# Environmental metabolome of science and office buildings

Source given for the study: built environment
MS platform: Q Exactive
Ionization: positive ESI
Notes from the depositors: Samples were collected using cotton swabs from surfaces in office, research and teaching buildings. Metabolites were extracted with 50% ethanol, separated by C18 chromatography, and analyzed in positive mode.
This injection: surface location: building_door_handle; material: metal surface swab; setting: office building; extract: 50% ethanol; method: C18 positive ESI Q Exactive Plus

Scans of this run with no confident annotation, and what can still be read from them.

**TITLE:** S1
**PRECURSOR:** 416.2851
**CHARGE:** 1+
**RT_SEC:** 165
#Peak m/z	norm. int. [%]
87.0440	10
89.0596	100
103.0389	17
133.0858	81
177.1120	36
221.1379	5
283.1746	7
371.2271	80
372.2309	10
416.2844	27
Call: C18H42NO9+; most likely C18H38O9 as [M+NH4]+. No structure assigned. Class: Organooxygen compounds. Confidence 0.84.
Ranked candidates for C18H38O9 [M+NH4]+: 3,6,9,12,15,18,21,24-octaoxahexacosan-1-ol, CCOCCOCCOCCOCCOCCOCCOCCOCCO 0.41 | not listed 0.59
Assigned peaks: 87.0440 = C4H7O2+ | 89.0596 = C4H9O2+ | 103.0389 = C4H7O3+ | 133.0858 = C6H13O3+ | 177.1120 = C8H17O4+ | 221.1379 = C10H21O5+ | 283.1746 = C12H27O7+ | 371.2271 = C16H35O9+ loss of C2H7N | 416.2844 = C18H42NO9+ precursor

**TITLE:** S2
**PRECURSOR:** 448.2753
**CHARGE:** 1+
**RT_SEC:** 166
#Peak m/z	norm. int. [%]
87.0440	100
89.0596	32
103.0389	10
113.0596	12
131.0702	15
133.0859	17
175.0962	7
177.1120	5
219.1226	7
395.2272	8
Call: Tentative composition C18H42NO11+. Confidence 0.66.
Assigned peaks: 87.0440 = C4H7O2+ | 89.0596 = C4H9O2+ | 103.0389 = C4H7O3+ | 113.0596 = C6H9O2+ | 131.0702 = C6H11O3+ | 133.0859 = C6H13O3+ | 175.0962 = C8H15O4+ | 177.1120 = C8H17O4+ | 219.1226 = C10H19O5+ | 395.2272 = C18H35O9+ loss of 2 H2O + NH3

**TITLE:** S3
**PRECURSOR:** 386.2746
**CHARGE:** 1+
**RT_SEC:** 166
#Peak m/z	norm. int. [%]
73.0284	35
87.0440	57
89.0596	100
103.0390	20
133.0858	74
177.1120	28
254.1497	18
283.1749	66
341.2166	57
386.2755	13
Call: Tentative composition C17H40NO8+. Confidence 0.57.
Assigned peaks: 73.0284 = C3H5O2+ | 87.0440 = C4H7O2+ | 89.0596 = C4H9O2+ | 103.0390 = C4H7O3+ | 133.0858 = C6H13O3+ | 177.1120 = C8H17O4+ | 283.1749 = C12H27O7+ | 341.2166 = C15H33O8+ loss of C2H7N | 386.2755 = C17H40NO8+ precursor

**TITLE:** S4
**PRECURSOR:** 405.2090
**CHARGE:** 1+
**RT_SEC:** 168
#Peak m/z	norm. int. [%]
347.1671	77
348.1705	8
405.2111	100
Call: C17H34NaO9+; most likely C17H34O9 as [M+Na]+. No structure assigned. Another ion of the same compound would help confirm this. Confidence 0.90.
Assigned peaks: 347.1671 = C14H28NaO8+ loss of C3H6O | 405.2111 = C17H34NaO9+ precursor

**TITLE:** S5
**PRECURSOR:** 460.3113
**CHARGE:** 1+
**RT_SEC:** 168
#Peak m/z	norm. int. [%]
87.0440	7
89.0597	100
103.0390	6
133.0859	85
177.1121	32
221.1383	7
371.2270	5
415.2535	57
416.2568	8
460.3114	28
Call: Tentatively PEG-10EO, CCOCCOCCOCCOCCOCCOCCOCCOCCOCCO (C20H42O10, [M+NH4]+). Class: Organooxygen compounds. Confidence 0.55.
Ranked candidates for C20H42O10 [M+NH4]+: PEG-10EO, CCOCCOCCOCCOCCOCCOCCOCCOCCOCCO 0.55 | not listed 0.45
Assigned peaks: 87.0440 = C4H7O2+ | 89.0597 = C4H9O2+ | 103.0390 = C4H7O3+ | 133.0859 = C6H13O3+ | 177.1121 = C8H17O4+ | 221.1383 = C10H21O5+ | 371.2270 = C16H35O9+ loss of C4H11NO | 415.2535 = C18H39O10+ loss of C2H7N | 460.3114 = C20H46NO10+ precursor

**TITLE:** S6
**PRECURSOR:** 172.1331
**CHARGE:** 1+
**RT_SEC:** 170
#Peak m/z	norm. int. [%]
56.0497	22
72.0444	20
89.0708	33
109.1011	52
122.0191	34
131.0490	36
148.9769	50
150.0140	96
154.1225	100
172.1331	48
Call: C9H18NO2+; most likely C9H17NO2 as [M+H]+. No structure assigned.

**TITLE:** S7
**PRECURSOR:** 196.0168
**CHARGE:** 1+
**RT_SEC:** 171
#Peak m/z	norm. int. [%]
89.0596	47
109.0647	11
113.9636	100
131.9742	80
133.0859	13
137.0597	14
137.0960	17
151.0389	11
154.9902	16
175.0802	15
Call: Likely iron adduct ion: FeC6H10N3O+. Confidence 0.73.

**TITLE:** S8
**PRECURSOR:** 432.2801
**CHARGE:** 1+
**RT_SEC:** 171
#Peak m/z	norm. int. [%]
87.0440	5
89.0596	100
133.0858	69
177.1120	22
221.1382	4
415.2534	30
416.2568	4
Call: [M+NH4]+ of C18H38O10, probably Nonaethylene glycol, OCCOCCOCCOCCOCCOCCOCCOCCOCCO. Class: Organooxygen compounds. Confidence 0.88.
Ranked candidates for C18H38O10 [M+NH4]+: Nonaethylene glycol, OCCOCCOCCOCCOCCOCCOCCOCCOCCO 0.88 | not listed 0.12
Assigned peaks: 87.0440 = C4H7O2+ | 89.0596 = C4H9O2+ from *CCOCCO | 133.0858 = C6H13O3+ from *CCOCCOCCO | 177.1120 = C8H17O4+ from *CCOCCOCCOCCO | 221.1382 = C10H21O5+ from *CCOCCOCCOCCOCCO | 415.2534 = C18H39O10+ loss of NH3

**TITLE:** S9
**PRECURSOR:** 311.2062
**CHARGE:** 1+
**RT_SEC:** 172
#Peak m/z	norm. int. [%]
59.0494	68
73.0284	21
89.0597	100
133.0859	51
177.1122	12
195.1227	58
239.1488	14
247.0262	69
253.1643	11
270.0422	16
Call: Tentative composition C14H31O7+. Confidence 0.51.
Assigned peaks: 59.0494 = C3H7O+ | 73.0284 = C3H5O2+ | 89.0597 = C4H9O2+ | 133.0859 = C6H13O3+ | 177.1122 = C8H17O4+ | 195.1227 = C8H19O5+ | 239.1488 = C10H23O6+ loss of C4H8O | 253.1643 = C11H25O6+ loss of C3H6O

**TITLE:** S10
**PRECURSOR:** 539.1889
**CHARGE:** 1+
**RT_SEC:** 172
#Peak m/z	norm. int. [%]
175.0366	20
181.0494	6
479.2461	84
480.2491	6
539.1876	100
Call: C27H32NaO10+; most likely C27H32O10 as [M+Na]+. No structure assigned.

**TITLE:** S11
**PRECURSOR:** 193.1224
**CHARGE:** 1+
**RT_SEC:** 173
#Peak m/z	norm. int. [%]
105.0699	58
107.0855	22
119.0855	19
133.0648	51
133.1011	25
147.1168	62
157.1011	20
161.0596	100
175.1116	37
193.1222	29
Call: Composition C12H17O2+; not identified further. Confidence 0.99.
Ranked candidates for C12H16O2 [M+H]+: Senkyunolide A, CCCCC1OC(=O)C2=C1CCC=C2 0.11 | not listed 0.89
Assigned peaks: 105.0699 = C8H9+ loss of C4H8O2 | 107.0855 = C8H11+ loss of C4H6O2 | 119.0855 = C9H11+ loss of C3H6O2 | 133.0648 = C9H9O+ loss of C3H8O | 133.1011 = C10H13+ loss of C2H4O2 | 147.1168 = C11H15+ loss of CH2O2 | 157.1011 = C12H13+ loss of 2 H2O | 175.1116 = C12H15O+ loss of H2O | 193.1222 = C12H17O2+ precursor

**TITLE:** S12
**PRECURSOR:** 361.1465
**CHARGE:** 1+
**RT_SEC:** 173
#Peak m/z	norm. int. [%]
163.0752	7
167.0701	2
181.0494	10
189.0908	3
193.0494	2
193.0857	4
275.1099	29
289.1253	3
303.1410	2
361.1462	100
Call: Tentative composition C14H26NaO9+. Another ion of the same compound would help confirm this. Confidence 0.56.
Assigned peaks: 163.0752 = C10H11O2+ | 167.0701 = C9H11O3+ | 181.0494 = C9H9O4+ | 189.0908 = C12H13O2+ | 193.0494 = C10H9O4+ | 193.0857 = C11H13O3+ | 275.1099 = C10H20NaO7+ loss of C4H6O2 | 289.1253 = C11H22NaO7+ loss of C3H4O2 | 303.1410 = C12H24NaO7+ loss of C2H2O2 | 361.1462 = C14H26NaO9+ precursor

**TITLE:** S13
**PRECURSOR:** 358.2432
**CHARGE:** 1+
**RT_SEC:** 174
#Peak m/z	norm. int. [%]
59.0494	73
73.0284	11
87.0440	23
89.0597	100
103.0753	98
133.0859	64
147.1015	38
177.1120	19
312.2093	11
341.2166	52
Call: [M+NH4]+ of C15H32O8, probably COCCOCCOCCOCCOCCOCCOCCO. Class: Organooxygen compounds. Confidence 0.74.
Ranked candidates for C15H32O8 [M+NH4]+: COCCOCCOCCOCCOCCOCCOCCO 0.74 | not listed 0.26
Assigned peaks: 59.0494 = C3H7O+ | 73.0284 = C3H5O2+ | 87.0440 = C4H7O2+ | 89.0597 = C4H9O2+ | 103.0753 = C5H11O2+ from *CCOCCOC | 133.0859 = C6H13O3+ | 147.1015 = C7H15O3+ from *CCOCCOCCOC | 177.1120 = C8H17O4+ | 341.2166 = C15H33O8+ loss of NH3

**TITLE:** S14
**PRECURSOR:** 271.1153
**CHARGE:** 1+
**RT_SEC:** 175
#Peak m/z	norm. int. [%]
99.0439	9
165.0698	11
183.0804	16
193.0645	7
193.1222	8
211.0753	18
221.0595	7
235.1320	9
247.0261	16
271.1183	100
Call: Fragments with one fitting formula: 99.0439 C5H7O2+. Formula: undetermined. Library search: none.

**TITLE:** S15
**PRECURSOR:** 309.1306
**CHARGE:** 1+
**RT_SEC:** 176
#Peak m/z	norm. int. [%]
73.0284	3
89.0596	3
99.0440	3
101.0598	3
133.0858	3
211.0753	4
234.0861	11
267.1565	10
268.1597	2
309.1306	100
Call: Tentative composition C14H22NaO6+. A better scan would help confirm this. Confidence 0.87.
Assigned peaks: 73.0284 = C3H5O2+ | 89.0596 = C4H9O2+ | 99.0440 = C5H7O2+ | 101.0598 = C5H9O2+ | 133.0858 = C6H13O3+ | 234.0861 = C11H15NaO4+• | 309.1306 = C14H22NaO6+ precursor

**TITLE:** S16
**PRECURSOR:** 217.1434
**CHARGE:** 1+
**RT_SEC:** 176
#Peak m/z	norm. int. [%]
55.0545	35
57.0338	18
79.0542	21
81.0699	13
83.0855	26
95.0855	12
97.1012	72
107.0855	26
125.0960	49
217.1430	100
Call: Tentatively the lipid MG 8:0;O (C11H22O5, [M+H-H2O]+). Confidence 0.77.
Assigned peaks: 55.0545 = C4H7+ | 57.0338 = C3H5O+ | 79.0542 = C6H7+ | 81.0699 = C6H9+ | 83.0855 = C6H11+ | 95.0855 = C7H11+ | 97.1012 = C7H13+ | 107.0855 = C8H11+ | 125.0960 = C8H13O+ loss of C3H8O3 | 217.1430 = C11H21O4+ precursor

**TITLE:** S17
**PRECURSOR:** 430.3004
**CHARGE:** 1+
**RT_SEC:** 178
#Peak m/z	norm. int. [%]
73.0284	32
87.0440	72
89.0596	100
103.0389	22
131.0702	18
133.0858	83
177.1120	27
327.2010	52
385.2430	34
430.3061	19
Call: Tentative composition C19H44NO9+. Confidence 0.68.
Ranked candidates for C19H40O9 [M+NH4]+: CC(C)OCCOCCOCCOCCOCCOCCOCCOCCO 0.12 | CCCOCCOCCOCCOCCOCCOCCOCCOCCO 0.04 | not listed 0.84
Assigned peaks: 73.0284 = C3H5O2+ | 87.0440 = C4H7O2+ | 89.0596 = C4H9O2+ | 103.0389 = C4H7O3+ | 131.0702 = C6H11O3+ | 133.0858 = C6H13O3+ | 177.1120 = C8H17O4+ | 327.2010 = C14H31O8+ | 385.2430 = C17H37O9+ loss of C2H7N

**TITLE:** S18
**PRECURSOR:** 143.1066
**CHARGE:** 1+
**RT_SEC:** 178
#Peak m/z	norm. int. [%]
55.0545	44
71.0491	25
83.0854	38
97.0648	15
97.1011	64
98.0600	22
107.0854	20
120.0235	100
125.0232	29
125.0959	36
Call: Composition C8H15O2+; not identified further. Possibly formed in the source. Confidence 1.00.
Assigned peaks: 55.0545 = C4H7+ loss of C4H8O2 | 71.0491 = C4H7O+ loss of C4H8O | 83.0854 = C6H11+ loss of C2H4O2 | 97.0648 = C6H9O+ loss of C2H6O | 97.1011 = C7H13+ loss of CH2O2 | 107.0854 = C8H11+ loss of 2 H2O | 125.0959 = C8H13O+ loss of H2O

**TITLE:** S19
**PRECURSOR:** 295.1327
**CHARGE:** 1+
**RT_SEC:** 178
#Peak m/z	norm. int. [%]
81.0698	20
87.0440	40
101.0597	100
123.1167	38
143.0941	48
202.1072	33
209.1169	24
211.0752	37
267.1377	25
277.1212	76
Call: Tentative composition C19H19O3+. Confidence 0.87.
Ranked candidates for C19H18O3 [M+H]+: Tanshinone Iia, Cc1coc2c1C(=O)C(=O)c1c-2ccc2c1CCCC2(C)C 0.21 | O=C1C=CCCc2ccc(O)c(c2)-c2cc(ccc2O)CC1 0.04 | not listed 0.75
Assigned peaks: 81.0698 = C6H9+ | 87.0440 = C4H7O2+ | 101.0597 = C5H9O2+ | 211.0752 = C14H11O2+ loss of C5H8O | 267.1377 = C18H19O2+ loss of CO | 277.1212 = C19H17O2+ loss of H2O

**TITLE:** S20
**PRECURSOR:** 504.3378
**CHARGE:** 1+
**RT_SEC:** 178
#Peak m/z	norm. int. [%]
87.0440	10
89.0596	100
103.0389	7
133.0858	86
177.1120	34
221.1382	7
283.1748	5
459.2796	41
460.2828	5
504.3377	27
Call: Tentatively CCOCCOCCOCCOCCOCCOCCOCCOCCOCCOCCO (C22H46O11, [M+NH4]+). Class: Organooxygen compounds. Confidence 0.64.
Ranked candidates for C22H46O11 [M+NH4]+: CCOCCOCCOCCOCCOCCOCCOCCOCCOCCOCCO 0.64 | OCCOCCOCCOCCOCCCCOCCOCCOCCOCCOCCO 0.03 | not listed 0.33
Assigned peaks: 87.0440 = C4H7O2+ | 89.0596 = C4H9O2+ | 103.0389 = C4H7O3+ | 133.0858 = C6H13O3+ | 177.1120 = C8H17O4+ | 221.1382 = C10H21O5+ | 283.1748 = C12H27O7+ | 459.2796 = C20H43O11+ loss of C2H7N | 504.3377 = C22H50NO11+ precursor

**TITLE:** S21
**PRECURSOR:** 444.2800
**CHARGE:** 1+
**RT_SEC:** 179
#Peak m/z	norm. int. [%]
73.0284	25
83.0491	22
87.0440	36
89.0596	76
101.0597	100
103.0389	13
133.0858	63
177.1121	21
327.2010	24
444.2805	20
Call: C19H42NO10+; most likely C19H38O10 as [M+NH4]+. No structure assigned. Confidence 0.78.
Assigned peaks: 73.0284 = C3H5O2+ | 83.0491 = C5H7O+ | 87.0440 = C4H7O2+ | 89.0596 = C4H9O2+ | 101.0597 = C5H9O2+ | 103.0389 = C4H7O3+ | 133.0858 = C6H13O3+ | 177.1121 = C8H17O4+ | 327.2010 = C14H31O8+ | 444.2805 = C19H42NO10+ precursor

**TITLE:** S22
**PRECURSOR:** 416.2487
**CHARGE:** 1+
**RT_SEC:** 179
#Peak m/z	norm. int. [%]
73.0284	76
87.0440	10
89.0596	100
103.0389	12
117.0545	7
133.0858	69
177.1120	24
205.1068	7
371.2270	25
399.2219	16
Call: C17H38NO10+; most likely C17H34O10 as [M+NH4]+. No structure assigned. Class: Carboxylic acids and derivatives. Confidence 0.87.
Ranked candidates for C17H34O10 [M+NH4]+: O=COCCOCCOCCOCCOCCOCCOCCOCCO (in silico) 0.21 | not listed 0.79
Assigned peaks: 73.0284 = C3H5O2+ | 87.0440 = C4H7O2+ | 89.0596 = C4H9O2+ | 103.0389 = C4H7O3+ | 117.0545 = C5H9O3+ | 133.0858 = C6H13O3+ | 177.1120 = C8H17O4+ | 205.1068 = C9H17O5+ | 371.2270 = C16H35O9+ loss of CH3NO | 399.2219 = C17H35O10+ loss of NH3

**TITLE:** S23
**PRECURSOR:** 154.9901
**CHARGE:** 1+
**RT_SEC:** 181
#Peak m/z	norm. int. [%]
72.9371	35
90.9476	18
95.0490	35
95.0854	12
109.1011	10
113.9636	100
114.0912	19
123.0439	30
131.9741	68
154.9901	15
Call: Likely iron adduct ion: FeC4H7N2O+. Confidence 0.89.

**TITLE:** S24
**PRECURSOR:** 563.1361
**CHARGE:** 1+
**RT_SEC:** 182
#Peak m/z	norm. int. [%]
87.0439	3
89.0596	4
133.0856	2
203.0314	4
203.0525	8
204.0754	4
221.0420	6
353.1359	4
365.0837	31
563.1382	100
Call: [M+Na]+ of C24H28O14; a weak lead is COc1cc(C(=O)OCC2OC(Oc3c(OC)cc(C(=O)O)cc3OC)C(O)C(O)C2O)cc(OC)c1O or something close to it. Class: Tannins. Confidence 0.52.
Ranked candidates for C24H28O14 [M+Na]+: COc1cc(C(=O)OCC2OC(Oc3c(OC)cc(C(=O)O)cc3OC)C(O)C(O)C2O)cc(OC)c1O 0.52 | COc1cc(C(=O)OCC2OC(OC(=O)c3cc(OC)c(O)c(OC)c3)C(O)C(O)C2O)cc(OC)c1O 0.12 | not listed 0.36
Assigned peaks: 87.0439 = C4H7O2+ | 89.0596 = C4H9O2+ | 133.0856 = C6H13O3+ | 203.0314 = C9H8NaO4+ | 203.0525 = C6H12NaO6+ | 204.0754 = C10H13NaO3+• | 221.0420 = C9H10NaO5+ | 353.1359 = C19H22NaO5+ | 365.0837 = C15H18NaO9+ | 563.1382 = C24H28NaO14+ precursor

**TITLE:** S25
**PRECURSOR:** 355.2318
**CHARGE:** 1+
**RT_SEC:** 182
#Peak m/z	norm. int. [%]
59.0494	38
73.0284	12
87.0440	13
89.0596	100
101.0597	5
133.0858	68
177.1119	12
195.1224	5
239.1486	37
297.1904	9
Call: [M+H]+ of C16H34O8; a weak lead is COCCOCCOCCOCCOCCOCCOCCCO or something close to it. Class: Organooxygen compounds. Confidence 0.50.
Ranked candidates for C16H34O8 [M+H]+: COCCOCCOCCOCCOCCOCCOCCOC 0.23 | COCCOCCOCCOCCOCCOCCOCCCO 0.05 | not listed 0.72
Assigned peaks: 59.0494 = C3H7O+ | 73.0284 = C3H5O2+ | 87.0440 = C4H7O2+ | 89.0596 = C4H9O2+ | 101.0597 = C5H9O2+ | 133.0858 = C6H13O3+ | 177.1119 = C8H17O4+ | 195.1224 = C8H19O5+ | 239.1486 = C10H23O6+ | 297.1904 = C13H29O7+ loss of C3H6O

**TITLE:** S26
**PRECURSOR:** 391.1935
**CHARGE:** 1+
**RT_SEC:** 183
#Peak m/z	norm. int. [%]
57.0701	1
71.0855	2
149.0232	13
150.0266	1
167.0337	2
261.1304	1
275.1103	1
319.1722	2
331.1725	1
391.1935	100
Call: Tentative composition C16H32NaO9+. Another ion of the same compound would help confirm this. Confidence 0.51.
Assigned peaks: 57.0701 = C4H9+ | 71.0855 = C5H11+ | 149.0232 = C8H5O3+ | 167.0337 = C8H7O4+ | 261.1304 = C10H22NaO6+ | 275.1103 = C10H20NaO7+ | 319.1722 = C13H28NaO7+ loss of C3H4O2 | 331.1725 = C14H28NaO7+ loss of C2H4O2 | 391.1935 = C16H32NaO9+ precursor

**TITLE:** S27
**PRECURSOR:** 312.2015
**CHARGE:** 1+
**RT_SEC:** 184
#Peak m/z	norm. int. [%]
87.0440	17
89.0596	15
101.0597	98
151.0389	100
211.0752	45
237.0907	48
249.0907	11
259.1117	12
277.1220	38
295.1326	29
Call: Tentative composition C13H30NO7+. The call may need more than this one scan. Confidence 0.58.
Ranked candidates for C13H26O7 [M+NH4]+: CCOC(=O)CCOCCOCCOCCOCCO 0.26 | not listed 0.74
Assigned peaks: 87.0440 = C4H7O2+ | 89.0596 = C4H9O2+ | 101.0597 = C5H9O2+ | 151.0389 = C8H7O3+

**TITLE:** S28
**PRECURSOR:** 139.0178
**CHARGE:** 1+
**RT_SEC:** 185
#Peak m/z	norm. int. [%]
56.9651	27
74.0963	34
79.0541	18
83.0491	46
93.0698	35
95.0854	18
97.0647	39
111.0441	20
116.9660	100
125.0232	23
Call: Formula: undetermined. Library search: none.

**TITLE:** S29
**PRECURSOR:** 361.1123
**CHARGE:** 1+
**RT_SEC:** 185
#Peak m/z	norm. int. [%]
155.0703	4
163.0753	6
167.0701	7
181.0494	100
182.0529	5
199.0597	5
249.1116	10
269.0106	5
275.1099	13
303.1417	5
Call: [M+H]+ of C15H20O10; a weak lead is COc1cc(C(=O)OCC2OC(O)C(O)C(O)C2O)cc(OC)c1O or something close to it. Confidence 0.50.
Ranked candidates for C15H20O10 [M+H]+: COc1cc(C(=O)OCC2OC(O)C(O)C(O)C2O)cc(OC)c1O 0.35 | not listed 0.65
Assigned peaks: 155.0703 = C8H11O3+ | 163.0753 = C10H11O2+ | 167.0701 = C9H11O3+ | 181.0494 = C9H9O4+ | 199.0597 = C9H11O5+ | 249.1116 = C14H17O4+

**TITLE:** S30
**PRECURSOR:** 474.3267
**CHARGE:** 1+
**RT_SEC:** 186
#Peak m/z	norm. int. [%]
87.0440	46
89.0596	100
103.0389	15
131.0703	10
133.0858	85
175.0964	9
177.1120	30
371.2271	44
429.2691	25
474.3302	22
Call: C21H48NO10+; most likely C21H44O10 as [M+NH4]+. No structure assigned. Class: Organooxygen compounds. Confidence 0.90.
Ranked candidates for C21H44O10 [M+NH4]+: CCCOCCOCCOCCOCCOCCOCCOCCOCCOCCO 0.10 | CC(O)COC(C)COC(C)COCCOCCOCCOCCOCCOCCO (in silico) 0.08 | CC(CO)OCC(C)OCC(C)OCCOCCOCCOCCOCCOCCO (in silico) 0.07 | CC(C)OCCOCCOCCOCCOCCOCCOCCOCCOCCO 0.03 | not listed 0.72
Assigned peaks: 87.0440 = C4H7O2+ | 89.0596 = C4H9O2+ | 103.0389 = C4H7O3+ | 131.0703 = C6H11O3+ | 133.0858 = C6H13O3+ | 175.0964 = C8H15O4+ | 177.1120 = C8H17O4+ | 371.2271 = C16H35O9+ | 429.2691 = C19H41O10+ loss of C2H7N | 474.3302 = C21H48NO10+ precursor

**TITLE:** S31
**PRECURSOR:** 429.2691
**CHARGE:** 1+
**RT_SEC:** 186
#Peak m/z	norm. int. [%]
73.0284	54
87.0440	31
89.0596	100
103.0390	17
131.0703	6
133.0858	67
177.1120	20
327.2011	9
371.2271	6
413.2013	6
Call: C19H41O10+; most likely C19H40O10 as [M+H]+. No structure assigned. Class: Organooxygen compounds. Confidence 0.83.
Ranked candidates for C19H40O10 [M+H]+: CC(O)COCCOCCOCCOCCOCCOCCOCCOCCO 0.13 | CC(CO)OCCOCCOCCOCCOCCOCCOCCOCCO (in silico) 0.06 | OCCCOCCOCCOCCOCCOCCOCCOCCOCCO (in silico) 0.04 | nonaethylene glycol monomethyl ether, COCCOCCOCCOCCOCCOCCOCCOCCOCCO 0.04 | not listed 0.73
Assigned peaks: 73.0284 = C3H5O2+ | 87.0440 = C4H7O2+ | 89.0596 = C4H9O2+ | 103.0390 = C4H7O3+ | 131.0703 = C6H11O3+ | 133.0858 = C6H13O3+ | 177.1120 = C8H17O4+ | 327.2011 = C14H31O8+ | 371.2271 = C16H35O9+ loss of C3H6O

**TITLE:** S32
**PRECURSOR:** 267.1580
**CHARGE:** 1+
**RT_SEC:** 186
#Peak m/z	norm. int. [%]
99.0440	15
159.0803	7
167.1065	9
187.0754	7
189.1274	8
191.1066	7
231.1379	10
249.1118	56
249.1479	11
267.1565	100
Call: Neutral losses: H2O to 249.1479, 2 H2O to 231.1379. Fragments with one fitting formula: 167.1065 C10H15O2+, 99.0440 C5H7O2+. Formula: undetermined. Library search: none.

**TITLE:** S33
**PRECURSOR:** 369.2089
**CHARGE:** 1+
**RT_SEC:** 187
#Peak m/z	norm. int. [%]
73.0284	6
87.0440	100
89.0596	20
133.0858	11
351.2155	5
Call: Fragments with one fitting formula: 133.0858 C6H13O3+, 89.0596 C4H9O2+, 87.0440 C4H7O2+, 73.0284 C3H5O2+. Possible markers: 89.0596 (polyethylene glycol unit). Formula candidates: C20H33O4S+ 0.45. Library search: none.

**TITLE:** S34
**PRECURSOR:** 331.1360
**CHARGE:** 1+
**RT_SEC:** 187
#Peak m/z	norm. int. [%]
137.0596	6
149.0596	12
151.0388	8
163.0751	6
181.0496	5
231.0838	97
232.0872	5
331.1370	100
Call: Formula candidates: C19H23O3S+ 0.65; C13H24NaO8+ 0.22. Assuming C19H23O3S+: fragments: 231.0838 C14H15OS+, 163.0751 C10H11O2+, 151.0388 C8H7O3+, 149.0596 C9H9O2+, 137.0596 C8H9O2+. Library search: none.
